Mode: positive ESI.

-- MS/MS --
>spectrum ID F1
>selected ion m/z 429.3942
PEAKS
109.101	999 <C8H13+>
110.105	95
113.134	66 <C8H17+>
127.099	77
187.007	54
195.077	54
199.029	50
217.037	89
228.054	52
237.121	54
242.260	52
267.268	77 <C18H35O+>
311.147	103
341.169	52
357.198	105
358.190	72
385.780	54
386.742	54
393.395	128
412.387	52
427.268	56
427.307	254
The ion is C26H53O4+. This scan alone may not settle the call. Estimated probability 0.94. RT 9.1 min.

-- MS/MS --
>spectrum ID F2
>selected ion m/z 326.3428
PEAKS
83.086	41 <C6H11+>
97.028	28
97.098	33
107.086	29
116.970	52
135.085	46
210.878	57
233.898	73
240.872	40
251.104	42
256.901	34
261.909	26
263.900	37
279.905	106
280.917	38
281.688	34
283.290	37
284.296	999 <C18H38NO+ (loss of C3H6)>
284.909	38
285.301	223
301.817	26
326.343	432
Best ion formula, uncertain: C21H44NO+. Estimated probability 0.67. RT 9.2 min.

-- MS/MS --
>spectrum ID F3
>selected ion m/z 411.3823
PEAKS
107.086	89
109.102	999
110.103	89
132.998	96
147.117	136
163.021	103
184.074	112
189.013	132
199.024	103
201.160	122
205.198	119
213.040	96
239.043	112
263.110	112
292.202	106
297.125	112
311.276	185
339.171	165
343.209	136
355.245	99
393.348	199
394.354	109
Best ion formula, uncertain: C26H51O3+. This scan alone may not settle the call. Some main peaks are unassigned, so the spectrum may be mixed. RT 9.1 min.

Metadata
Organism or sample type: Mus musculus
Acquired on: Bruker impact HD (Q-TOF)
Preparation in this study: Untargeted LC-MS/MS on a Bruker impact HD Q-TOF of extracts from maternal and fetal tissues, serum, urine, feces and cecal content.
Material: fetal brain
Time: embryonic day 17.5
Project: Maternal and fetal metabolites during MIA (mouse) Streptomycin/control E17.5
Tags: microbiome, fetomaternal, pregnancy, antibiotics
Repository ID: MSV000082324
